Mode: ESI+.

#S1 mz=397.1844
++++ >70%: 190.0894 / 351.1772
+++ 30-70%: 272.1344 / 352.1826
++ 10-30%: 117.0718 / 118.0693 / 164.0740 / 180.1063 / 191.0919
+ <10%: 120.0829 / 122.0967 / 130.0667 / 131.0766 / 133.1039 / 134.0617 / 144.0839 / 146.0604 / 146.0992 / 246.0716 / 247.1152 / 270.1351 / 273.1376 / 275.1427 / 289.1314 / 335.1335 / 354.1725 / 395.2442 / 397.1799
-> Tentative composition C20H29O8+. The call may need more than this one scan. Some main peaks are unassigned, so the spectrum may be mixed. RT 289 s.

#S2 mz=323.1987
++++ >70%: 108.0817 [C7H10N+] / 180.1026 [C10H14NO2+ (C7H13NO2 lost)]
+++ 30-70%: 168.1024 [C9H14NO2+ (C8H13NO2 lost)]
++ 10-30%: 96.0458 [C5H6NO+] / 120.0808 [C8H10N+] / 124.0759 [C7H10NO+ (C10H17NO3 lost)] / 138.0920 [C8H12NO+ (C9H15NO3 lost)] / 156.1023 [C8H14NO2+ (C9H13NO2 lost)] / 166.0876 [C9H12NO2+ (C8H15NO2 lost)] / 167.0945 / 181.1078 / 196.0995 / 245.1648 [C15H21N2O+ (C2H6O3 lost)] / 305.1862 [C17H25N2O3+ (H2O lost)] / 323.1984 [precursor]
+ <10%: 126.0961 / 130.0775 / 136.0774 [C8H10NO+ (C9H17NO3 lost)] / 169.1023 [C13H13+ (C4H14N2O4 lost)] / 177.0574 / 179.1162 [C10H15N2O+ (C7H12O3 lost)] / 182.1094 / 210.0938 [C14H12NO+ (C3H15NO3 lost)] / 246.1748 / 248.1236 / 264.0877 / 299.1523 / 321.1758
-> Tentative composition C17H27N2O4+. Estimated probability 0.64. RT 288 s.

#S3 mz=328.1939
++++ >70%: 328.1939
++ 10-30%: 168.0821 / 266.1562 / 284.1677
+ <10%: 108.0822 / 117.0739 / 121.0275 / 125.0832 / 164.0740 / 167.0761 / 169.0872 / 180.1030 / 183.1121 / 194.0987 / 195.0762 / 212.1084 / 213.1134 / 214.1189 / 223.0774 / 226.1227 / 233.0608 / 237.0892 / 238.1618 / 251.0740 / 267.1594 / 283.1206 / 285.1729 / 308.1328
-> Small ions: 108.0822 C7H10N+. Formula candidates: C20H26NO3+ (70% of fragment height). RT 278 s.

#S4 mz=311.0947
++++ >70%: 223.0770 [C15H11O2+ (C3H4O3 lost)]
+++ 30-70%: 251.0717 [C16H11O3+ (C2H4O2 lost)]
++ 10-30%: 105.0704 [C8H9+] / 107.0493 [C7H7O+] / 131.0466 / 167.0867 [C13H11+ (C5H4O5 lost)] / 194.0736 / 195.0785 [C14H11O+ (C4H4O4 lost)] / 209.0974 [C15H13O+ (C3H2O4 lost)] / 219.0823 [C16H11O+ (C2H4O4 lost)] / 224.0809 / 233.0606 [C16H9O2+ (C2H6O3 lost)] / 237.0923 [C16H13O2+ (C2H2O3 lost)] / 247.0791 / 249.0907 [C17H13O2+ (CH2O3 lost)]
+ <10%: 138.0947 / 147.0457 [C9H7O2+ (C9H8O3 lost)] / 174.1311 / 175.0878 / 180.1001 / 182.1111 / 183.0728 / 191.0888 / 205.0678 / 210.1079 / 212.1076 / 247.1486 / 265.0913
-> The ion is C18H15O5+. A better scan would help confirm this. Estimated probability 0.91. RT 277 s.

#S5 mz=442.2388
++++ >70%: 150.0566 [C8H8NO2+] / 301.1567 / 317.1528
+++ 30-70%: 299.1417
++ 10-30%: 152.0711 [C8H10NO2+] / 168.1032 [C9H14NO2+] / 240.1252 / 318.1549
+ <10%: 108.0821 [C7H10N+] / 134.0616 [C8H8NO+] / 136.0771 [C8H10NO+] / 150.0912 [C9H12NO+] / 151.0595 / 154.0885 / 166.0888 / 180.1028 [C10H14NO2+] / 227.1172 [C14H15N2O+] / 229.1355 [C14H17N2O+] / 239.1259 [C13H19O4+] / 241.1322 [C15H17N2O+] / 273.1627 / 281.1314 / 283.1472 / 293.1877 / 300.1426 / 302.1591 / 319.1609 / 426.2435
-> Tentative composition C24H32N3O5+. A better scan would help confirm this. Estimated probability 0.76. RT 276 s.

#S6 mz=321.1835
++++ >70%: 180.1037 [C10H14NO2+ (C7H11NO2 lost)]
+++ 30-70%: 108.0825 [C7H10N+] / 168.1031 [C9H14NO2+ (C8H11NO2 lost)]
++ 10-30%: 124.0772 [C7H10NO+ (C10H15NO3 lost)] / 138.0933 / 156.1023 [C8H14NO2+ (C9H11NO2 lost)] / 166.0867 [C9H12NO2+ (C8H13NO2 lost)] / 245.1667 [C15H21N2O+ (C2H4O3 lost)]
+ <10%: 95.0872 [C7H11+] / 110.0967 [C7H12N+] / 111.0567 [C5H7N2O+] / 120.0824 [C8H10N+] / 121.0906 / 150.0925 [C9H12NO+ (C8H13NO3 lost)] / 152.1111 / 162.0910 [C10H12NO+ (C7H13NO3 lost)] / 169.1076 / 179.1181 [C10H15N2O+ (C7H10O3 lost)] / 181.1072 / 196.0998 / 231.1302 / 232.0978 [C13H14NO3+ (C4H11NO lost)] / 232.1331 [C14H18NO2+ (C3H7NO2 lost)] / 244.1370 / 246.1127 [C14H16NO3+ (C3H9NO lost)] / 246.1687 / 304.1566 [C17H22NO4+ (NH3 lost)] / 305.1842
-> Likely formula C17H24N2O4 ([M+H]+, ion C17H25N2O4+). A better scan would help confirm this. Estimated probability 0.72. RT 280 s.

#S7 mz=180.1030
++++ >70%: 136.0769 [C8H10NO+ (C2H4O lost)]
++ 10-30%: 91.0582 / 120.0809 [C8H10N+ (C2H4O2 lost)] / 121.0875
+ <10%: 93.0588 / 96.0449 [C5H6NO+ (C5H8O lost)] / 106.0711 / 108.0448 [C6H6NO+ (C4H8O lost)] / 108.0831 / 118.0628 / 121.0513 / 122.0633 / 122.0879 / 125.0243 / 125.0754 / 126.0621 / 126.9631 / 132.0434 [C8H6NO+ (C2H8O lost)] / 133.1444 / 135.0526 / 137.0786 / 148.0515 / 153.0758 / 164.0731 / 164.1033 / 165.0979 / 166.0084 / 178.0781
-> Likely formula C10H13NO2 ([M+H]+, ion C10H14NO2+). Estimated probability 0.83. RT 284 s.

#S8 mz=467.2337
++++ >70%: 150.0560 [C8H8NO2+]
+++ 30-70%: 281.1309 / 301.1573
++ 10-30%: 130.0662 [C9H8N+] / 144.0806 [C10H10N+] / 151.0582 / 152.0706 [C8H10NO2+] / 159.0920 [C10H11N2+] / 185.0739 / 249.1030 [C16H13N2O+] / 263.1195 [C17H15N2O+] / 318.1828 / 336.1339 [C19H18N3O3+ (C6H13NO2 lost)] / 467.2372
+ <10%: 110.0743 / 122.0615 [C7H8NO+] / 132.0816 [C9H10N+] / 156.0791 [C11H10N+] / 157.0768 [C10H9N2+] / 170.0614 [C11H8NO+] / 180.1045 / 275.1183 [C18H15N2O+ (C7H16N2O4 lost)] / 282.1328 / 290.1302 [C18H16N3O+ (C7H15NO4 lost)] / 301.1011 / 302.1624 / 318.1235 [C19H16N3O2+ (C6H15NO3 lost)] / 319.1176 [C18H15N4O2+ (C7H16O3 lost)]
-> Tentative composition C25H31N4O5+. Estimated probability 0.62. RT 281 s.

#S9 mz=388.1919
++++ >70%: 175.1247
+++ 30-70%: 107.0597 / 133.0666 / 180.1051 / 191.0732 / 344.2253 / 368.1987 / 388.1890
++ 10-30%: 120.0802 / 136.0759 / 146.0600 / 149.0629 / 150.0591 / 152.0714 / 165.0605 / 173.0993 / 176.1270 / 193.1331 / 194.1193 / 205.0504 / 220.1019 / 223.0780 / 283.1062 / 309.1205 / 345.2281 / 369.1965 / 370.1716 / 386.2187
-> Not annotated. RT 273 s.

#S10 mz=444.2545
++++ >70%: 301.1578
++ 10-30%: 150.0559 [C8H8NO2+] / 152.0716 [C8H10NO2+] / 168.1027 [C9H14NO2+] / 229.1355 [C14H17N2O+] / 283.1469 / 302.1603 / 317.1518 / 444.2541 [precursor]
+ <10%: 126.0933 / 134.0616 [C8H8NO+] / 136.0771 / 154.0874 [C8H12NO2+] / 166.0880 [C9H12NO2+] / 227.1203 [C14H15N2O+] / 228.1263 / 241.1358 [C15H17N2O+] / 259.1454 / 284.1391 / 293.1890 / 299.1410 / 303.1639 / 318.1545 / 319.1660 / 426.2437 [C24H32N3O4+ (H2O lost)]
-> Likely formula C24H33N3O5 ([M+H]+, ion C24H34N3O5+). Likely class: Tetrapyrroles and derivatives. Estimated probability 0.89. RT 279 s.

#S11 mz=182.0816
++++ >70%: 136.0754 [C8H10NO+ (CH2O2 lost)]
++ 10-30%: 97.9684 / 120.0805 [C8H10N+ (CH2O3 lost)] / 137.0803 / 164.0698 [C9H10NO2+ (H2O lost)]
+ <10%: 76.9548 / 85.0913 / 91.0547 [C7H7+ (C2H5NO3 lost)] / 93.0575 / 93.0720 / 104.0537 / 106.0910 / 107.0729 / 108.0801 [C7H10N+ (C2H2O3 lost)] / 121.0891 / 122.0371 / 122.0634 / 126.0551 [C6H8NO2+ (C3H4O lost)] / 129.0724 / 130.0702 / 138.0579 / 138.0883 / 138.1794 / 139.0419 / 141.0707 / 147.0515 / 161.0463 / 178.0962
-> Likely formula C9H11NO3 ([M+H]+, ion C9H12NO3+). Estimated probability 0.81. RT 285 s.

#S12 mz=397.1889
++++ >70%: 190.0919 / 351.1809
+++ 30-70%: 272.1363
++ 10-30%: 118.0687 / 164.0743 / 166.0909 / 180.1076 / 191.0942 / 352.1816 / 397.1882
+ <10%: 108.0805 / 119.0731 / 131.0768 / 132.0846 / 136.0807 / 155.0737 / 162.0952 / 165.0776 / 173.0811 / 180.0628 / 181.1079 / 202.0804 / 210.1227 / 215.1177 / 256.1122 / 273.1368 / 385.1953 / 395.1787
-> Mass differences fit CH2O2 to 351.1809. Formula candidates: C18H29N4O4S+ (95% of fragment height). RT 291 s.

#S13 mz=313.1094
++++ >70%: 267.1039 [C17H15O3+ (CH2O2 lost)]
+++ 30-70%: 173.0603 [C11H9O2+ (C7H8O3 lost)] / 221.0964 [C16H13O+ (C2H4O4 lost)] / 225.0927 [C15H13O2+ (C3H4O3 lost)] / 249.0931 [C17H13O2+ (CH2O2 + H2O lost)] / 277.0868 [C18H13O3+ (2 H2O lost)]
++ 10-30%: 107.0498 [C7H7O+] / 179.0840 [C14H11+ (C4H6O5 lost)] / 197.0983 [C14H13O+ (C4H4O4 lost)] / 203.0857 [C16H11+ (C2H6O5 lost)] / 207.0815 [C15H11O+ (C3H6O4 lost)] / 210.0695 / 211.0746 [C14H11O2+ (C4H6O3 lost)] / 223.0772 [C15H11O2+ (C3H6O3 lost)] / 226.0967 / 231.0840 / 239.1055 [C16H15O2+ (C2H2O3 lost)] / 250.0940 / 253.0837 [C16H13O3+ (C2H4O2 lost)] / 268.1061 / 295.0976 [C18H15O4+ (H2O lost)]
+ <10%: 133.0684 / 145.0653 [C10H9O+ (C8H8O4 lost)] / 147.0437 [C9H7O2+ (C9H10O3 lost)] / 183.0786 [C13H11O+ (C5H6O4 lost)] / 193.1073 / 222.0993 / 252.0719
-> Likely formula C18H16O5 ([M+H]+, ion C18H17O5+). Estimated probability 0.89. RT 284 s.

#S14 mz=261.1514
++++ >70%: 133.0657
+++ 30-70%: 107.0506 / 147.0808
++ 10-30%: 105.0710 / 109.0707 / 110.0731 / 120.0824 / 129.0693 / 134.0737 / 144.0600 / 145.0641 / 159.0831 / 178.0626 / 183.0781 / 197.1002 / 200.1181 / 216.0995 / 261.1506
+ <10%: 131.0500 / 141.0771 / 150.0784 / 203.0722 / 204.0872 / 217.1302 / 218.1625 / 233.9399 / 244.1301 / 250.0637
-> Formula candidates: C13H25O3S+ (68% of fragment height); C16H21O3+ (66% of fragment height). RT 279 s.

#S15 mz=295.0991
++++ >70%: 121.0648 [C8H9O+ (C10H6O3 lost)] / 133.0661 [C9H9O+ (C9H6O3 lost)] / 149.0608 [C9H9O2+ (C9H6O2 lost)]
+++ 30-70%: 107.0515 / 147.0805 [C10H11O+ (C8H4O3 lost)] / 221.0977 [C16H13O+ (C2H2O3 lost)] / 225.0933 [C15H13O2+ (C3H2O2 lost)] / 249.0940 [C17H13O2+ (CH2O2 lost)] / 267.1041 [C17H15O3+ (CO lost)]
++ 10-30%: 103.0548 [C8H7+ (C10H8O4 lost)] / 105.0717 [C8H9+ (C10H6O4 lost)] / 111.0439 [C6H7O2+ (C12H8O2 lost)] / 122.0670 / 138.0910 / 145.0650 [C10H9O+ (C8H6O3 lost)] / 146.0733 / 157.0686 / 159.0796 [C11H11O+ (C7H4O3 lost)] / 173.0602 [C11H9O2+ (C7H6O2 lost)] / 175.0742 [C11H11O2+ (C7H4O2 lost)] / 195.0798 [C14H11O+ (C4H4O3 lost)] / 210.0694 / 222.1023 / 223.1117 [C16H15O+ (C2O3 lost)] / 241.1245 / 268.1067 / 277.0880 [C18H13O3+ (H2O lost)] / 295.1017
-> Tentative composition C18H15O4+. A better scan would help confirm this. Estimated probability 0.75. RT 284 s.

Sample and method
Species: Homo sapiens
MS platform: maXis
Study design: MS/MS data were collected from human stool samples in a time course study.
Method: maXis instrument, MS/MS
Material: stool
Study: Human Stool Study from Human Stool
Accession: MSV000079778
